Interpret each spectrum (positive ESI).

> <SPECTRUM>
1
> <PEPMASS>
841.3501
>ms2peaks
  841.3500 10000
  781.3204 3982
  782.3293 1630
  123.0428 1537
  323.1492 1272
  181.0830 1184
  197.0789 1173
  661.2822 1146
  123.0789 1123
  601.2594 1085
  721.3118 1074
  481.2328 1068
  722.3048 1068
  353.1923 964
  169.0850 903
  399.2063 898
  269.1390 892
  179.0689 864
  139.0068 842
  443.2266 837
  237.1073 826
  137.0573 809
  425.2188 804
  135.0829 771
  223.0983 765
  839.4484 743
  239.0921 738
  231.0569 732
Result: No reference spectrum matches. No formula scored well. Neutral losses: C6H12O6 to 661.2822. Eluted at 6.2 min.

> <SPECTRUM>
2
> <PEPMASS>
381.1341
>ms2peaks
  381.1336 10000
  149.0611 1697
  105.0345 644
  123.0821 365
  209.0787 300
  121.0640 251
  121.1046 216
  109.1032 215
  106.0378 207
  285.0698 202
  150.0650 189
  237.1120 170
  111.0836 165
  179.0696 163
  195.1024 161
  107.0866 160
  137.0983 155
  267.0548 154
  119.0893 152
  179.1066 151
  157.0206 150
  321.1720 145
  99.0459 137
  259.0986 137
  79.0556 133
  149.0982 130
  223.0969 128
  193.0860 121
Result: [M+Na]+ of C20H22O6; best candidate, uncertain: Triethylene glycol dibenzoate, O=C(OCCOCCOCCOC(=O)c1ccccc1)c1ccccc1. Another ion of the same compound would help confirm this. Estimated probability 0.52. Eluted at 6.5 min.
Annotated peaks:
  79.0556 = C6H7+
  105.0345 = C7H5O+
  107.0866 = C8H11+
  149.0611 = C9H9O2+
  179.1066 = C11H15O2+
  223.0969 = C12H15O4+
  259.0986 = C15H15O4+
  381.1336 = C20H22NaO6+ precursor

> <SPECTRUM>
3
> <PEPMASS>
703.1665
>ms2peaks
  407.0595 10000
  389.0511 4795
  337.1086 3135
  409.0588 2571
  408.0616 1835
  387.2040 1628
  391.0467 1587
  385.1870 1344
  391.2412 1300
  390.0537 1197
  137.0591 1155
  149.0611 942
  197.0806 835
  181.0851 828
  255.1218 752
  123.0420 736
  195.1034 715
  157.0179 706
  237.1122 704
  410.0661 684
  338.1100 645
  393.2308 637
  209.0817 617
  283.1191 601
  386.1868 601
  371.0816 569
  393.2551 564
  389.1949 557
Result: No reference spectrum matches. Formula candidates: C28H35N2O17S+ (97% of fragment height). Eluted at 6.5 min.

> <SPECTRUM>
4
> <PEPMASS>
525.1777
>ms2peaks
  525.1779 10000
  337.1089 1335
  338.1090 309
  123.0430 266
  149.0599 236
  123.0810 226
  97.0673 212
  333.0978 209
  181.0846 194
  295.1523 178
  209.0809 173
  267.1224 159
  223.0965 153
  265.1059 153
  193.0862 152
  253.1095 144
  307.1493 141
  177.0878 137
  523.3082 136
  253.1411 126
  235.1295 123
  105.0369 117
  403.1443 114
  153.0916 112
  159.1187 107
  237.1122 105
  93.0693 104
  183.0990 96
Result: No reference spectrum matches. Formula candidates: C32H26N2NaO4+ (91% of fragment height). Eluted at 6.6 min.

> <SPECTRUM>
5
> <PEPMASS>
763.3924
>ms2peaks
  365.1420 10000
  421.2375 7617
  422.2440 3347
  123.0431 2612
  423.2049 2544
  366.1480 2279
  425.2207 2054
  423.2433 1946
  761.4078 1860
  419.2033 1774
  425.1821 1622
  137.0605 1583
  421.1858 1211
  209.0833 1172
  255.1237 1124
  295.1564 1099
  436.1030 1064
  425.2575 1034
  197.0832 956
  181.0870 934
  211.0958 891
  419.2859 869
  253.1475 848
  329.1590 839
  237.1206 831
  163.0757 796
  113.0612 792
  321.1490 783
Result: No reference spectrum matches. No formula scored well. Fragments with one fitting formula: 113.0612 C6H9O2+. Eluted at 7.2 min.

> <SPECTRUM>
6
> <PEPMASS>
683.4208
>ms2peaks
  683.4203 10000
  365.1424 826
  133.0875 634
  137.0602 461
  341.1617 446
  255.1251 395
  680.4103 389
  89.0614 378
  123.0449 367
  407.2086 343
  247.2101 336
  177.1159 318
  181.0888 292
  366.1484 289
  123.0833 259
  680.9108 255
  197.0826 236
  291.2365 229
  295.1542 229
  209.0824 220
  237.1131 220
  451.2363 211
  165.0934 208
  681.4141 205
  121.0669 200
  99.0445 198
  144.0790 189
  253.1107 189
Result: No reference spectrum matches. No formula scored well. Fragments with one fitting formula: 89.0614 C4H9O2+. Eluted at 7.4 min.

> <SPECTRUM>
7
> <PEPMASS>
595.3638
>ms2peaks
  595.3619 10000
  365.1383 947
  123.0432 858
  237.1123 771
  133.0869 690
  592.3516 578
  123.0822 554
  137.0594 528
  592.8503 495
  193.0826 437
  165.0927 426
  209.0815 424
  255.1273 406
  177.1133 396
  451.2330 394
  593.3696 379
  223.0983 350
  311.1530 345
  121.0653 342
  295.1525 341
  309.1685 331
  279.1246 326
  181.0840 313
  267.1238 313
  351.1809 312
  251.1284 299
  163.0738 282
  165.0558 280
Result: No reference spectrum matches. No formula scored well. Eluted at 7.4 min.

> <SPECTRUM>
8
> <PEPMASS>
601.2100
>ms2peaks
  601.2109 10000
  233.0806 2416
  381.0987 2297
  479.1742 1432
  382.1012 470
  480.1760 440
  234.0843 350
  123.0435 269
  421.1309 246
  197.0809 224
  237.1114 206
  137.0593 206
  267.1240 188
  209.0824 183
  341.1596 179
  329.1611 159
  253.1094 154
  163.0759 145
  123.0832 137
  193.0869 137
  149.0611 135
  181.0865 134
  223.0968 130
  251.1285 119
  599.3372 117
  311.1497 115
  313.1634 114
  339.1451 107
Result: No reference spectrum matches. Formula candidates: C22H37N2O17+ (97% of fragment height). Eluted at 7.6 min.

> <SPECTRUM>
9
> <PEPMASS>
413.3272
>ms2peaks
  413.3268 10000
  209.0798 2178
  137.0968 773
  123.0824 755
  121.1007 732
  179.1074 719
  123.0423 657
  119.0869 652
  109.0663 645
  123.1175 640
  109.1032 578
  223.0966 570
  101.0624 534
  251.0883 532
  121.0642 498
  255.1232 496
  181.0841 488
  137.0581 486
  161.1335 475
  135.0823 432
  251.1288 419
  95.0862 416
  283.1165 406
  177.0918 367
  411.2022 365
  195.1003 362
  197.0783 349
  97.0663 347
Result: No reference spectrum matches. No formula scored well. Fragments with one fitting formula: 123.1175 C9H15+, 109.0663 C7H9O+, 97.0663 C6H9O+, 95.0862 C7H11+. Eluted at 8.3 min.

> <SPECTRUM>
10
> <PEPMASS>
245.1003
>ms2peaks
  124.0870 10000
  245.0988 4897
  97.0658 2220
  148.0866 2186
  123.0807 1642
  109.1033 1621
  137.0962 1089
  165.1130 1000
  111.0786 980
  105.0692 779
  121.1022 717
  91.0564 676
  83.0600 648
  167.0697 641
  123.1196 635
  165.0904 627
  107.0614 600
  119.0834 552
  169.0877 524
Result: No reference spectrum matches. Formula candidates: C11H17O6+ (69% of fragment height). Fragments with one fitting formula: 121.1022 C9H13+. Eluted at 10.2 min.

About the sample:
Mass spectrometer: maXis
Study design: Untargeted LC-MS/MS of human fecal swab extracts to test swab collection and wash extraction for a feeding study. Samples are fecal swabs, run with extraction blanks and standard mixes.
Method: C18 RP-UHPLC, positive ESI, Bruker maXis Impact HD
Run type: blank
Project: feeding study
